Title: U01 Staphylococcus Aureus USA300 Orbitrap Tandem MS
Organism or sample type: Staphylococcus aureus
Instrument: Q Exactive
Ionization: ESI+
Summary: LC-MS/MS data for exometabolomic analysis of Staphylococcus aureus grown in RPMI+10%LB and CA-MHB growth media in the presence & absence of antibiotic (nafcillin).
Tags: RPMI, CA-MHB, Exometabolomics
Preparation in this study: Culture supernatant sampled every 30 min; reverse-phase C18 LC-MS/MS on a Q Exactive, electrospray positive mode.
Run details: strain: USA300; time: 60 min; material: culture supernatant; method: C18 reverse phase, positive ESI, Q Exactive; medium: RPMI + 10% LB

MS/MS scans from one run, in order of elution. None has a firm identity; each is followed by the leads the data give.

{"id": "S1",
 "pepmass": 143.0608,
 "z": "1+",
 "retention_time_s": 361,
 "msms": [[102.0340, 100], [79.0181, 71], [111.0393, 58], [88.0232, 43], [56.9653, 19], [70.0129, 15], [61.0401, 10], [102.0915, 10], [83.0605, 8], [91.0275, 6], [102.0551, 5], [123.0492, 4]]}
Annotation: Fragments with one fitting formula: 102.0340 C7H4N+.

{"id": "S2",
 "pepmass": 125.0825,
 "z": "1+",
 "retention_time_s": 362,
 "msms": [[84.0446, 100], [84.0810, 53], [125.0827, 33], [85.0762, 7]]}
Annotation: Fragments with one fitting formula: 84.0810 C5H10N+, 84.0446 C4H6NO+. Commonly read as 84.0810 (lysine or pipecolate immonium), 84.0446 (glutamate or glutamine fragment), though other structures fit.

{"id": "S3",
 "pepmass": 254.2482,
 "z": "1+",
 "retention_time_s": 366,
 "msms": [[254.2481, 100, "C16H32NO+ precursor"], [212.2377, 49, "C14H30N+"], [83.0857, 39, "C6H11+"], [227.0818, 35], [97.1014, 31, "C7H13+"], [69.0703, 31, "C5H9+"], [60.0448, 22, "C2H6NO+"], [57.0704, 19, "C4H9+"], [55.0547, 13, "C4H7+"], [111.1171, 12, "C8H15+"], [195.2114, 8, "C14H27+"], [213.2413, 7], [71.0858, 7, "C5H11+"], [125.1328, 4, "C9H17+"]]}
Annotation: C16H32NO+; most likely C16H31NO as [M+H]+. No structure assigned. Confidence 0.80.

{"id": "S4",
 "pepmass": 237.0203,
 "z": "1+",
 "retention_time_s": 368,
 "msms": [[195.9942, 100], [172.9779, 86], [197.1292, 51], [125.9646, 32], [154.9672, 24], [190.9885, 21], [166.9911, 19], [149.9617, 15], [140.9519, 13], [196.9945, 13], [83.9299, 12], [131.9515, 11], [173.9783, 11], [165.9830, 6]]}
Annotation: Likely metal adduct ion. Confidence 0.66.

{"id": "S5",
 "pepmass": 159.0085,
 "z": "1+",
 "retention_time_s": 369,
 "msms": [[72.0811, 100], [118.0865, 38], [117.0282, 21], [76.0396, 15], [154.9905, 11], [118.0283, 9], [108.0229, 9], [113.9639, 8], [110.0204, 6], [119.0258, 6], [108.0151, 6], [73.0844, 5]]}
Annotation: Unknown.

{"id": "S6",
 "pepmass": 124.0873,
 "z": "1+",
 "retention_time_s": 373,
 "msms": [[124.0874, 100, "C6H10N3+ precursor"], [84.0446, 40], [84.0810, 33, "C5H10N+"], [83.0606, 7, "C4H7N2+"], [107.0605, 3, "C6H7N2+"], [96.0445, 3], [56.0500, 2, "C3H6N+"]]}
Annotation: C6H10N3+; most likely C6H9N3 as [M+H]+. No structure assigned. Confidence 0.98.
Chance of each structure for C6H9N3 [M+H]+: 2-amino-4,6-dimethylpyrimidine, Cc1cc(C)nc(N)n1 0.44; 2,5-dimethylpyrimidin-4-amine, Cc1ncc(C)c(N)n1 0.07; not listed 0.49

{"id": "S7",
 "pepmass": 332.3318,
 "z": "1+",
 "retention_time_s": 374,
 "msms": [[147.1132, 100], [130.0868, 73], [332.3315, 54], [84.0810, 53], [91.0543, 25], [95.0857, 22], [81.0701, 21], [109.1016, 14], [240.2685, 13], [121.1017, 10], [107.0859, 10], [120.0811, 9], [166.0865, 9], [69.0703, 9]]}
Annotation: Fragments with one fitting formula: 130.0868 C6H12NO2+, 121.1017 C9H13+, 120.0811 C8H10N+, 109.1016 C8H13+, 107.0859 C8H11+, 95.0857 C7H11+, 91.0543 C7H7+, 84.0810 C5H10N+, 81.0701 C6H9+, 69.0703 C5H9+. Commonly read as 91.0543 (benzyl or tropylium), 84.0810 (lysine or pipecolate immonium), though other structures fit.

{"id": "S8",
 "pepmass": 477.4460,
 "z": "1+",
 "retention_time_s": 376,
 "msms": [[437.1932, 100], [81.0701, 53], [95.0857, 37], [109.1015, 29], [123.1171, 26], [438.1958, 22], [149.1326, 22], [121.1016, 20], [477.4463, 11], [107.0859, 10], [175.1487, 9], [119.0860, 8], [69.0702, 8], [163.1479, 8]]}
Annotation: Fragments with one fitting formula: 149.1326 C11H17+, 123.1171 C9H15+, 121.1016 C9H13+, 119.0860 C9H11+, 109.1015 C8H13+, 107.0859 C8H11+, 95.0857 C7H11+, 81.0701 C6H9+, 69.0702 C5H9+.
